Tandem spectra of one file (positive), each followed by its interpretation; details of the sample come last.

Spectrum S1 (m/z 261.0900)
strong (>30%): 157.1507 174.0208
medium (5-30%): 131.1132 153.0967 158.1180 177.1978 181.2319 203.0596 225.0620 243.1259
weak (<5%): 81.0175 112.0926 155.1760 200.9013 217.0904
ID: Ion formula probably C8H18N2NaO4S+. This scan alone may not settle the call. Some main peaks are unassigned, so the spectrum may be mixed. RT = 1.9 min

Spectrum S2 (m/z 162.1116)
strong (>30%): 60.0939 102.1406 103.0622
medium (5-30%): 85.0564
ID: Ion formula probably C7H16NO3+. This scan alone may not settle the call. Some main peaks are unassigned, so the spectrum may be mixed. RT = 1.9 min

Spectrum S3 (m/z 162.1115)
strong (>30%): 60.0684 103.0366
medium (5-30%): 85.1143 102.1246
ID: Ion formula C7H16NO3+; adduct and structure open. This scan alone may not settle the call. Some main peaks are unassigned, so the spectrum may be mixed. RT = 2.0 min

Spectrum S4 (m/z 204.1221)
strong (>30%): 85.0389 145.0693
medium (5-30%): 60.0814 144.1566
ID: Ion formula C9H18NO4+; adduct and structure open. This scan alone may not settle the call. Some main peaks are unassigned, so the spectrum may be mixed. RT = 2.0 min

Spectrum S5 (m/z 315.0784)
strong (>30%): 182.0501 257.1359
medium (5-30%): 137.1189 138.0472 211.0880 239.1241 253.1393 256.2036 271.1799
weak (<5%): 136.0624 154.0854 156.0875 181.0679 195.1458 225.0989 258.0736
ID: Ion formula probably C10H16N2NaO8+. This scan alone may not settle the call. Some main peaks are unassigned, so the spectrum may be mixed. RT = 2.1 min

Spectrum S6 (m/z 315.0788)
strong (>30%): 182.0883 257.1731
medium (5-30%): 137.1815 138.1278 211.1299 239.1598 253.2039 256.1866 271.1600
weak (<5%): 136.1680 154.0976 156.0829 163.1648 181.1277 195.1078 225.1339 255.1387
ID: Ion formula probably C10H16N2NaO8+. This scan alone may not settle the call. Some main peaks are unassigned, so the spectrum may be mixed. RT = 3.0 min

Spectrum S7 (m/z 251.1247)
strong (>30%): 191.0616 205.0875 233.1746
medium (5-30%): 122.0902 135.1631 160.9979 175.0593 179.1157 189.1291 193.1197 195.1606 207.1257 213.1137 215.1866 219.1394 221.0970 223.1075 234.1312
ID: Ion formula probably C12H20NaO4+. Another ion of the same compound would help confirm this. Some main peaks are unassigned, so the spectrum may be mixed. RT = 3.1 min

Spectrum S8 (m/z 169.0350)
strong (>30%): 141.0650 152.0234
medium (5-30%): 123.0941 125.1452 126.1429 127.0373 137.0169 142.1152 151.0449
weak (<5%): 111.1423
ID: Ion formula probably C5H5N4O3+. This scan alone may not settle the call. Some main peaks are unassigned, so the spectrum may be mixed. RT = 3.2 min

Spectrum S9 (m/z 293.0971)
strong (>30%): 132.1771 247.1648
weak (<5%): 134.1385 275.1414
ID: Ion formula probably C10H17N2O8+. Another ion of the same compound would help confirm this. Some main peaks are unassigned, so the spectrum may be mixed. RT = 3.4 min

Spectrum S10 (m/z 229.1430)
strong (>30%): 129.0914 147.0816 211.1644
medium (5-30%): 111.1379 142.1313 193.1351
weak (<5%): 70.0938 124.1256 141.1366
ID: Ion formula probably C12H21O4+. This scan alone may not settle the call. Some main peaks are unassigned, so the spectrum may be mixed. RT = 3.5 min

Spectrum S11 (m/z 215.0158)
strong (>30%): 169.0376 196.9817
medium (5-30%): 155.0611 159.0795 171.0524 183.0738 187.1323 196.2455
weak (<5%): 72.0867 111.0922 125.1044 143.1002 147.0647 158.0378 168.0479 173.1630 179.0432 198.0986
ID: Ion formula C6H8NaO7+; adduct and structure open. This scan alone may not settle the call. Some main peaks are unassigned, so the spectrum may be mixed. RT = 3.7 min

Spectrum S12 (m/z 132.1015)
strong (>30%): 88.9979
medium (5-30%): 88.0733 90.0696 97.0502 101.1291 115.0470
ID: Ion formula probably C6H14NO2+. This scan alone may not settle the call. Some main peaks are unassigned, so the spectrum may be mixed. RT = 4.2 min

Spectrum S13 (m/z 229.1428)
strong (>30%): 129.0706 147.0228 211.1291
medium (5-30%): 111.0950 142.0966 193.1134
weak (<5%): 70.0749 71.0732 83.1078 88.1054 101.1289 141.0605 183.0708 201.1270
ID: Ion formula probably C12H21O4+. This scan alone may not settle the call. RT = 4.3 min

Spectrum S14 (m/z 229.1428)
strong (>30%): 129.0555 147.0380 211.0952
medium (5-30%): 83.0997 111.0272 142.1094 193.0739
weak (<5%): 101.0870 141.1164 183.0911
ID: Ion formula probably C12H21O4+. This scan alone may not settle the call. Some main peaks are unassigned, so the spectrum may be mixed. RT = 4.7 min

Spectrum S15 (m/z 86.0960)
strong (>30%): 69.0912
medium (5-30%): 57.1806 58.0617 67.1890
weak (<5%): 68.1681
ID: Ion formula probably C5H12N+. This scan alone may not settle the call. Some main peaks are unassigned, so the spectrum may be mixed. RT = 4.8 min

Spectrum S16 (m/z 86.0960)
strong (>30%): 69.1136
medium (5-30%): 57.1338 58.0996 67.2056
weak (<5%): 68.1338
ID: Ion formula probably C5H12N+. This scan alone may not settle the call. Some main peaks are unassigned, so the spectrum may be mixed. RT = 4.8 min

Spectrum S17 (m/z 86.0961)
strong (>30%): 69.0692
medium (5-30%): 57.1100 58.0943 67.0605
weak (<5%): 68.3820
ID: Ion formula C5H12N+; adduct and structure open. This scan alone may not settle the call. Estimated probability 0.98. RT = 4.9 min.
Peak formulas, by exact mass: m/z 69.0692 C5H9+ (loss of NH3)

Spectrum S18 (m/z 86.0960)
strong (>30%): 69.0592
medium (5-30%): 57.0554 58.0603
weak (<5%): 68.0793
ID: Ion formula probably C5H12N+. This scan alone may not settle the call. Some main peaks are unassigned, so the spectrum may be mixed. RT = 4.9 min

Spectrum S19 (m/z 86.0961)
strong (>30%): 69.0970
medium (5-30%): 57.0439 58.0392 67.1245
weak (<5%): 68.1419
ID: Ion formula probably C5H12N+. This scan alone may not settle the call. Some main peaks are unassigned, so the spectrum may be mixed. RT = 5.0 min

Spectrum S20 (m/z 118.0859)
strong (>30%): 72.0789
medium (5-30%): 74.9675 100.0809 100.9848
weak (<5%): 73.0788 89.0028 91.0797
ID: Ion formula probably C5H12NO2+. RT = 5.0 min

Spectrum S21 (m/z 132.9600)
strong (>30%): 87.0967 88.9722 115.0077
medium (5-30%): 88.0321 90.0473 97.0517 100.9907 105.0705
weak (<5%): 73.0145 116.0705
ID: Reads as inorganic or metal-containing ion. This scan alone may not settle the call. Estimated probability 0.78. RT = 5.2 min

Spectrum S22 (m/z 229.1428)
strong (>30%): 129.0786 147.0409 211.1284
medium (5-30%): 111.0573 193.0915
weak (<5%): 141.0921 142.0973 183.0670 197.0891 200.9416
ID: Ion formula probably C12H21O4+. This scan alone may not settle the call. RT = 5.4 min

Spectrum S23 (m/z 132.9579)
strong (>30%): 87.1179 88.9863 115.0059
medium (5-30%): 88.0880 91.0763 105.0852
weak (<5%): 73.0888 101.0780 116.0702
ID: Reads as inorganic or metal-containing ion. This scan alone may not settle the call. Estimated probability 0.71. RT = 5.9 min

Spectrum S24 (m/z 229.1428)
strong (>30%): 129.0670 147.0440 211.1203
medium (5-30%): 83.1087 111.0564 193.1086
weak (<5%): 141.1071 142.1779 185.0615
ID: Ion formula probably C12H21O4+. This scan alone may not settle the call. Some main peaks are unassigned, so the spectrum may be mixed. RT = 6.2 min

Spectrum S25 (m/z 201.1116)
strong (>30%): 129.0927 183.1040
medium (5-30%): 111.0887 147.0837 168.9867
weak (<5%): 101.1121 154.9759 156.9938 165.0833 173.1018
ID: Ion formula probably C10H17O4+. This scan alone may not settle the call. Some main peaks are unassigned, so the spectrum may be mixed. RT = 6.2 min

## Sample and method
Source: Homo sapiens
Instrument: LTQ Orbitrap Velos (Thermo Scientific)
Run details: material: maternal plasma
Project: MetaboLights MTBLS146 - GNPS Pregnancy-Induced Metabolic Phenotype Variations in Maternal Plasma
